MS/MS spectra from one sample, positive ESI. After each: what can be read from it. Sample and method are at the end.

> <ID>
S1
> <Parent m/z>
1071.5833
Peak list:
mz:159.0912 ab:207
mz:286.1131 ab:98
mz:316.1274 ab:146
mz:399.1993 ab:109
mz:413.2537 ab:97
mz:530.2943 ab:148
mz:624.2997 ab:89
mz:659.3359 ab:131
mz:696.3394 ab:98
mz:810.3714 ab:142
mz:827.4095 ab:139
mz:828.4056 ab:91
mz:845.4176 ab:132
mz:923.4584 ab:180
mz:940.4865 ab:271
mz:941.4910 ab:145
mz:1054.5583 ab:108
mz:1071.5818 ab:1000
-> Tentative composition C50H79N12O14+. (p = 0.64). Retention time: 253 s.
Peaks:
- 1071.5818 C50H79N12O14+ (precursor)
- 1054.5583 C50H76N11O14+ loss of NH3
- 159.0912 C10H11N2+

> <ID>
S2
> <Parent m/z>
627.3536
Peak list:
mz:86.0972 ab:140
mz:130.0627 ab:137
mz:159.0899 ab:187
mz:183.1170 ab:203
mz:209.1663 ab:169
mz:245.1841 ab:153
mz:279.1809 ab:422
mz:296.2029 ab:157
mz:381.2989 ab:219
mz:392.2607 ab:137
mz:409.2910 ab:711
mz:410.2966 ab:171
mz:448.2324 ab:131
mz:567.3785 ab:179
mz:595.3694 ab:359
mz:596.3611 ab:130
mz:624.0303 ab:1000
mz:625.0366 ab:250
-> By mass alone: 86.0972 C5H12N+. No confident formula. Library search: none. Retention time: 254 s.

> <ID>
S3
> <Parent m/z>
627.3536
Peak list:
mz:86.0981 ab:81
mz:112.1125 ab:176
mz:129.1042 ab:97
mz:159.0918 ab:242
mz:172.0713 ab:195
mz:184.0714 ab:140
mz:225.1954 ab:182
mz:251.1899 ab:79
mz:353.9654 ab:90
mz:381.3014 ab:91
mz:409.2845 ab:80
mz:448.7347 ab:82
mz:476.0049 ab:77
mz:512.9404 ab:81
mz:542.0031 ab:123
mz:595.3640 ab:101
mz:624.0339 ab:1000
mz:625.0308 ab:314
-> By mass alone: 112.1125 C7H14N+, 86.0981 C5H12N+. No confident formula. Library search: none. Retention time: 255 s.

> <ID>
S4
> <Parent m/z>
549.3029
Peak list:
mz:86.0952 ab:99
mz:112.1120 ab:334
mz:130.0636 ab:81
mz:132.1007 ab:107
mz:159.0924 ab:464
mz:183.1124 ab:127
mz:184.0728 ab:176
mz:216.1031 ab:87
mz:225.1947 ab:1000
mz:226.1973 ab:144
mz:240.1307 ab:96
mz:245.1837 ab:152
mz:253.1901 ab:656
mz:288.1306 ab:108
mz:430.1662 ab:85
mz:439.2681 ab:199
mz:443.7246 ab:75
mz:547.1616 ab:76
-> Precursor loses C12H20O10 to 225.1947. By mass alone: 112.1120 C7H14N+, 86.0952 C5H12N+. No confident formula. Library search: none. Retention time: 274 s.

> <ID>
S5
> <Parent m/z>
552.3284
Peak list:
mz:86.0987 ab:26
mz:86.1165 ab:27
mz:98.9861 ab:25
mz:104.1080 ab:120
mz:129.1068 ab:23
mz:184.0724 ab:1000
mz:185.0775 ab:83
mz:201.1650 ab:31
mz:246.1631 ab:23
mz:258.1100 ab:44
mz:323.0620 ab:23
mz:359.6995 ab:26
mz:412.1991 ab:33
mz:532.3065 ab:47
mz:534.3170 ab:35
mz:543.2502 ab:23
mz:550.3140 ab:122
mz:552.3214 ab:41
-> Tentatively the lipid LPC 18:2;O2 (C26H50NO9P, [M+H]+). (p = 0.71). Retention time: 296 s.
Peaks:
- 104.1080 C5H14NO+

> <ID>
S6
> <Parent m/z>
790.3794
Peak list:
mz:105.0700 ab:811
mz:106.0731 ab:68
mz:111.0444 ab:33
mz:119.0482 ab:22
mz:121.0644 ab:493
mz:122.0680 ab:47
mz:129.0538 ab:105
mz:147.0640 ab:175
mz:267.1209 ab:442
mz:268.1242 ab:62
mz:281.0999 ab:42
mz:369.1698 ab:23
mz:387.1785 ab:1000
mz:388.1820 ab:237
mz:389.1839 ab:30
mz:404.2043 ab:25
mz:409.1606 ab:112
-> Tentative composition C44H56NO12+. Another ion of the same compound would help confirm this. (p = 0.73). Retention time: 315 s.
Peaks:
- 387.1785 C22H27O6+
- 281.0999 C14H17O6+
- 267.1209 C14H19O5+
- 147.0640 C6H11O4+
- 129.0538 C6H9O3+
- 121.0644 C8H9O+
- 105.0700 C8H9+

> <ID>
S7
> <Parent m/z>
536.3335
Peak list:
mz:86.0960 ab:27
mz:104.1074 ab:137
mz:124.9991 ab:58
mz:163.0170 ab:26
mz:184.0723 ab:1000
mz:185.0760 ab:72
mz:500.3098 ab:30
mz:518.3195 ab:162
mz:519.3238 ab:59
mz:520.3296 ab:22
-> Likely the lipid PC 18:1 (C26H50NO8P, [M+H]+). (p = 0.86). Retention time: 318 s.
Peaks:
- 518.3195 C26H49NO7P+ loss of H2O
- 124.9991 C2H6O4P+
- 104.1074 C5H14NO+

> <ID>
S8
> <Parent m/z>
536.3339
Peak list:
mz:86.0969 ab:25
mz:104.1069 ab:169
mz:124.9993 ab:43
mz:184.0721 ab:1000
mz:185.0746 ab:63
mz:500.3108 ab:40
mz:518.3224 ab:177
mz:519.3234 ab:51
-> Likely the lipid PC 18:1 (C26H50NO8P, [M+H]+). (p = 0.87). Retention time: 320 s.
Peaks:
- 518.3224 C26H49NO7P+ loss of H2O
- 124.9993 C2H6O4P+
- 104.1069 C5H14NO+

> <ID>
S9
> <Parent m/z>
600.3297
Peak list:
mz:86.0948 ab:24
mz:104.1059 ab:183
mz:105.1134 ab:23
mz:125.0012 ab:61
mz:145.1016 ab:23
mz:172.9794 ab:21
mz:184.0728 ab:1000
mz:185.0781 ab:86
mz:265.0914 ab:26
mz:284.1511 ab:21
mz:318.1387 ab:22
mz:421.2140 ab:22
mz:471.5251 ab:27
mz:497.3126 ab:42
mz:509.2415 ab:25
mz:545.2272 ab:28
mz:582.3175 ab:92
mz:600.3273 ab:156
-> Likely the lipid PC 22:5;O (C30H50NO9P, [M+H]+). (p = 0.78). Retention time: 325 s.
Peaks:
- 600.3273 C30H51NO9P+ (precursor)
- 582.3175 C30H49NO8P+ loss of H2O
- 125.0012 C2H6O4P+
- 104.1059 C5H14NO+

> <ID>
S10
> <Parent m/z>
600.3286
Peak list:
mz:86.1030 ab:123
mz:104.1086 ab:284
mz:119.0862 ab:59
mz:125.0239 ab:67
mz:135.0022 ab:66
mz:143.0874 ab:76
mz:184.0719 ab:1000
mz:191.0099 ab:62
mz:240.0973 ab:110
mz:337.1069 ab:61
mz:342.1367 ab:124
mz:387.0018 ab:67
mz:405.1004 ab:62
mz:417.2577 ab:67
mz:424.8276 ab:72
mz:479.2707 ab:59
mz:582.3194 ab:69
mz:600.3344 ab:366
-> Tentative composition C30H51NO9P+. Likely class: Glycerophospholipids. (p = 0.80). Retention time: 330 s.
Peaks:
- 600.3344 C30H51NO9P+ (precursor)
- 582.3194 C30H49NO8P+ loss of H2O
- 479.2707 C23H44O8P+ loss of C7H7NO
- 240.0973 C8H19NO5P+
- 191.0099 C6H8O5P+
- 125.0239 C6H5O3+
- 119.0862 C9H11+
- 104.1086 C5H14NO+

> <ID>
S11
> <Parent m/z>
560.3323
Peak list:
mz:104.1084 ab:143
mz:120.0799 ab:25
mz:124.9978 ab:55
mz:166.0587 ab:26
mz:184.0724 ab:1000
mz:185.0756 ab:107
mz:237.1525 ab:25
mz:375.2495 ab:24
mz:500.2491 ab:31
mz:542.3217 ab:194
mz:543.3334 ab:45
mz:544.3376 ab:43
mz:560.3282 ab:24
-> Ion C28H51NO8P+, likely [M+H]+ of C28H50NO8P; structure open. Likely class: Glycerophospholipids. (p = 0.96). Retention time: 342 s.
Peaks:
- 560.3282 C28H51NO8P+ (precursor)
- 542.3217 C28H49NO7P+ loss of H2O
- 124.9978 C2H6O4P+
- 104.1084 C5H14NO+

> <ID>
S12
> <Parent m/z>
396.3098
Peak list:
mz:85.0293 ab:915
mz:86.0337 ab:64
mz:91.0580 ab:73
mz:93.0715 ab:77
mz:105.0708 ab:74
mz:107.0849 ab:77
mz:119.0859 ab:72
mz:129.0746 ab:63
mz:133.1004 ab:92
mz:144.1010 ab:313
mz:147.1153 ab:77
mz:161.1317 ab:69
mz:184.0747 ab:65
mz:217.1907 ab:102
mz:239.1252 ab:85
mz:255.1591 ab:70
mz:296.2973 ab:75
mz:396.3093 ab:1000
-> Tentative composition C23H42NO4+. Likely class: Fatty Acyls. (p = 0.90). Retention time: 359 s.
Peaks:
- 396.3093 C23H42NO4+ (precursor)
- 296.2973 C19H38NO+ loss of C4H4O3
- 255.1591 C14H23O4+ loss of C9H19N
- 239.1252 C13H19O4+ loss of C10H23N
- 161.1317 C12H17+
- 147.1153 C11H15+
- 144.1010 C7H14NO2+
- 133.1004 C10H13+
- 119.0859 C9H11+
- 107.0849 C8H11+
- 105.0708 C8H9+
- 93.0715 C7H9+
- 85.0293 C4H5O2+

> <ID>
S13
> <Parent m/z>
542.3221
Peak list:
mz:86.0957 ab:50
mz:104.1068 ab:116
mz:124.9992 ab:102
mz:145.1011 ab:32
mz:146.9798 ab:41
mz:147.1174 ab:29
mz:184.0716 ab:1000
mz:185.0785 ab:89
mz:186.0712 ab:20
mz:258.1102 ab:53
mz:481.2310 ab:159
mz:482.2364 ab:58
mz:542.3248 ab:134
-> Likely the lipid LPC 20:5 (C28H48NO7P, [M+H]+). (p = 0.79). Retention time: 364 s.
Peaks:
- 542.3248 C28H49NO7P+ (precursor)
- 185.0785 C9H13O4+
- 124.9992 C2H6O4P+
- 104.1068 C5H14NO+
- 86.0957 C5H12N+

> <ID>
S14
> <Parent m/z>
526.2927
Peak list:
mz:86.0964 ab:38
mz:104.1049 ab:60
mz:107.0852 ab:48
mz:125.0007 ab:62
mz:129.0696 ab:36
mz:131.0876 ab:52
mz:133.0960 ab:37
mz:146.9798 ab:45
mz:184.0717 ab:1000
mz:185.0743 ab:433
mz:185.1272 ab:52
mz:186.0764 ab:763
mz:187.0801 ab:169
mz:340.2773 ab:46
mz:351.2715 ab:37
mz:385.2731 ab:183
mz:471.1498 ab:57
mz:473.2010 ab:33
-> The ion is C27H45NO7P+. Likely class: Glycerophospholipids. This scan alone may not settle the call. (p = 0.93). Retention time: 372 s.
Peaks:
- 385.2731 C25H37O3+ loss of C2H8NO4P
- 186.0764 C8H12NO4+
- 125.0007 C2H6O4P+
- 107.0852 C8H11+
- 104.1049 C5H14NO+

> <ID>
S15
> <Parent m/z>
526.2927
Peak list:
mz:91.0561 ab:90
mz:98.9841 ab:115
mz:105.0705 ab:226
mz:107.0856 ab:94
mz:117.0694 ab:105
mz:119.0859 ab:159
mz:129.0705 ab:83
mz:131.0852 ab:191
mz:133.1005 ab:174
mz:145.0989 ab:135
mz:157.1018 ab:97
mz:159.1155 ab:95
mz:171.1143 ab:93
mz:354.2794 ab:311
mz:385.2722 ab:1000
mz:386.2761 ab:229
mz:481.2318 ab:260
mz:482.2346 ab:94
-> Tentative composition C27H45NO7P+. Likely class: Glycerophospholipids. (p = 0.84). Retention time: 376 s.
Peaks:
- 481.2318 C25H38O7P+ loss of C2H7N
- 385.2722 C25H37O3+ loss of C2H8NO4P
- 159.1155 C12H15+
- 157.1018 C12H13+
- 133.1005 C10H13+
- 131.0852 C10H11+
- 129.0705 C10H9+
- 119.0859 C9H11+
- 117.0694 C9H9+
- 107.0856 C8H11+
- 105.0705 C8H9+
- 98.9841 H4O4P+

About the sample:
Source: Mus musculus
Acquired on: impact
Extract: methanol-water (1:1)
Method: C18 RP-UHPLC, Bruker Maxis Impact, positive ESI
Health: colorectal cancer
Material: caecum tissue
Data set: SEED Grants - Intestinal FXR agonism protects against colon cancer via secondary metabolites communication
